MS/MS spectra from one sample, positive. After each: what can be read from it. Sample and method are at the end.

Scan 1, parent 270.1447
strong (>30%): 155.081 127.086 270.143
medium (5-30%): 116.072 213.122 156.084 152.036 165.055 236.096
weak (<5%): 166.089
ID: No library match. Tentative formulas, best first: C12H20N3O4+ (score 0.13, explains 36%). Low-mass fragments fit 127.086 C6H11N2O+. Eluted at 1.0 min.

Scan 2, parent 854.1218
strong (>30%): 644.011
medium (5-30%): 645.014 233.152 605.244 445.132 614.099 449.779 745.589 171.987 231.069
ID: Tentative composition C24H39N7O19P3S+. Eluted at 1.6 min.
Ranked candidates for C24H38N7O19P3S [M+H]+: Malonyl-CoA, CC(C)(COP(=O)(O)OP(=O)(O)OCC1OC(n2cnc3c(N)ncnc32)C(O)C1OP(=O)(O)O)C(O)C(=O)NCCC(=O)NCCSC(=O)CC(=O)O, p=30%; not listed, p=70%

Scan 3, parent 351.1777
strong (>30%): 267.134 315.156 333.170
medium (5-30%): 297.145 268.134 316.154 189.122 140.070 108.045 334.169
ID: Tentative composition C14H27N2O8+. A better scan would help confirm this. Eluted at 2.0 min.
Annotated peaks: 315.156 C14H23N2O6+ (loss of 2 H2O); 297.145 C14H21N2O5+ (loss of 3 H2O); 267.134 C13H19N2O4+ (loss of CH8O4); 140.070 C7H10NO2+; 108.045 C6H6NO+

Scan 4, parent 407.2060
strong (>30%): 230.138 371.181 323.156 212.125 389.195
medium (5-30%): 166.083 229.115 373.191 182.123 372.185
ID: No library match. No confident formula. Neutral losses: H2O to 389.195. Eluted at 2.0 min.

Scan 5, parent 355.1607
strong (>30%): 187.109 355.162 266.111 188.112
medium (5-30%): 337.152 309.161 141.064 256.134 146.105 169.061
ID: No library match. No confident formula. Low-mass fragments fit 169.061 C7H9N2O3+. Eluted at 2.1 min.

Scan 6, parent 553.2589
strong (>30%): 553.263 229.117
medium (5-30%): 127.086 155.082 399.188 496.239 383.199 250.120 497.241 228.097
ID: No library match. No confident formula. Low-mass fragments fit 155.082 C7H11N2O2+. Eluted at 2.1 min.

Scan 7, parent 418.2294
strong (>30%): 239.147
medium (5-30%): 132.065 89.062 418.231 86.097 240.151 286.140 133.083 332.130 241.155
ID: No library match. No confident formula. Low-mass fragments fit 132.065 C5H10NO3+, 86.097 C5H12N+. Eluted at 2.2 min.

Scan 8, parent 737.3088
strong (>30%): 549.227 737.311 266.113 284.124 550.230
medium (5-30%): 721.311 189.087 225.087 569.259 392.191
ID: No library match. Tentative formulas, best first: C30H49N4O17+ (score 0.39, explains 100%). Eluted at 2.3 min.

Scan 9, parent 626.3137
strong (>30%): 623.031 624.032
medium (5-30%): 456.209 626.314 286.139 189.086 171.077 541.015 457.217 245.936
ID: Tentative composition C27H44N7O10+. Some main peaks are unassigned, so the spectrum may be mixed. Eluted at 2.4 min.

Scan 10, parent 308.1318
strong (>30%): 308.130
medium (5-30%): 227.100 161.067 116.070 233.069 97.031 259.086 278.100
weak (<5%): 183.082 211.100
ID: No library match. No confident formula. Low-mass fragments fit 116.070 C5H10NO2+. Eluted at 2.7 min.

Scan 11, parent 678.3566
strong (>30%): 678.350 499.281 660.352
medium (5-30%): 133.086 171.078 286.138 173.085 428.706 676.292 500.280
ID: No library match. No confident formula. Eluted at 2.7 min.

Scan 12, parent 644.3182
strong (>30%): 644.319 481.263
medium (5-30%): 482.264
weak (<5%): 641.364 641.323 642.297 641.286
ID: Tentative composition C26H52NaO16+. The selected precursor is its M+1 isotope peak. Eluted at 2.8 min.

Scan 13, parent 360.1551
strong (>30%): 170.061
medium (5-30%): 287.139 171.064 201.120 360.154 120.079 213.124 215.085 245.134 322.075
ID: Tentative composition C18H22N3O5+. Eluted at 3.0 min.
Annotated peaks: 360.154 precursor; 287.139 C16H19N2O3+ (loss of C2H3NO2); 215.085 C17H11+ (loss of CH11N3O5); 213.124 C10H17N2O3+ (loss of C8H5NO2); 170.061 C11H8NO+ (loss of C7H14N2O4)

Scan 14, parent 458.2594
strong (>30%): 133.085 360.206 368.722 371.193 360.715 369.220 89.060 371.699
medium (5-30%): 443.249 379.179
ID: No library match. No confident formula. Low-mass fragments fit 89.060 C4H9O2+. Eluted at 3.1 min.

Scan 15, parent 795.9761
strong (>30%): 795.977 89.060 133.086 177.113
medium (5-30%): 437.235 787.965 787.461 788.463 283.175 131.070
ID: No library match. No confident formula. Low-mass fragments fit 89.060 C4H9O2+. Eluted at 3.8 min.

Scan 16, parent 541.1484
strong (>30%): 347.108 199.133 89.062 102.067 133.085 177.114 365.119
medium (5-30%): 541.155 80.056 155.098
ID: Tentative composition C23H29N2O11S+. Eluted at 4.2 min.
Ranked candidates for C23H28N2O11S [M+H]+: CCCCNc1cc(C(=O)OC2OC(C(=O)O)C(O)C(O)C2O)cc(S(N)(=O)=O)c1Oc1ccccc1, p=48%; not listed, p=52%
Annotated peaks: 541.155 precursor; 347.108 C13H19N2O9+ (loss of C10H10O2S); 199.133 C11H19O3+; 177.114 C11H15NO+•

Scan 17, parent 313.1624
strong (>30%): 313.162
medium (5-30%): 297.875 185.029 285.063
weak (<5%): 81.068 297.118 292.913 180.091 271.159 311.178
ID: Tentative composition C14H26NaO6+. Another ion of the same compound would help confirm this. Eluted at 4.3 min.

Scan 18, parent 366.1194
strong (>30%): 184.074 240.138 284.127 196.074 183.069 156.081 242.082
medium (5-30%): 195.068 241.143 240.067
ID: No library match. No confident formula. Low-mass fragments fit 156.081 C11H10N+. Eluted at 4.8 min.

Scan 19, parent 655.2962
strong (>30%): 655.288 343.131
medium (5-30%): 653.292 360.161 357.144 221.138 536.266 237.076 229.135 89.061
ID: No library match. No confident formula. Eluted at 5.2 min.

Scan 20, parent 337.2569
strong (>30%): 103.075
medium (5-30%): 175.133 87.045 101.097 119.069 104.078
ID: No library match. No confident formula. Low-mass fragments fit 103.075 C5H11O2+, 87.045 C4H7O2+. Eluted at 5.5 min.

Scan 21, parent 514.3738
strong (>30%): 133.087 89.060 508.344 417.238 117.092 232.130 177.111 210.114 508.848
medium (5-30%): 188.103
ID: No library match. No confident formula. Low-mass fragments fit 89.060 C4H9O2+. Eluted at 6.8 min.

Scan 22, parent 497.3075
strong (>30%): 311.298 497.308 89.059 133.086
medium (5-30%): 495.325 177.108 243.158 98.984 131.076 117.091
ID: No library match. No confident formula. Low-mass fragments fit 117.091 C6H13O2+. Eluted at 7.9 min.

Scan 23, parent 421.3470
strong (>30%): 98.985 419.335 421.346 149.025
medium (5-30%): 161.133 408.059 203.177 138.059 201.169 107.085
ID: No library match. No confident formula. Low-mass fragments fit 161.133 C12H17+, 107.085 C8H11+. Eluted at 8.8 min.

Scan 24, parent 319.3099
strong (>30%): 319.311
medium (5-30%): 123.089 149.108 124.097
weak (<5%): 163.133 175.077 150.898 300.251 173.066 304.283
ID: Tentative composition C21H39N2+. A better scan would help confirm this. Eluted at 9.0 min.

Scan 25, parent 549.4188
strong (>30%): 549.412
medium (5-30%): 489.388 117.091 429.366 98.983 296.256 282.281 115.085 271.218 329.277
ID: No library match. No confident formula. Low-mass fragments fit 117.091 C6H13O2+. Eluted at 9.0 min.

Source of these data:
Species: Homo sapiens
Instrument: maXis
Study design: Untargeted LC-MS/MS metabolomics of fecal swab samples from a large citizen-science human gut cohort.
Material: feces
Extract: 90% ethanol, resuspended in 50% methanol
Clinical group: unhealthy (not otherwise specified)
Title: AmericanGut3K dataset
Keywords: Fecal
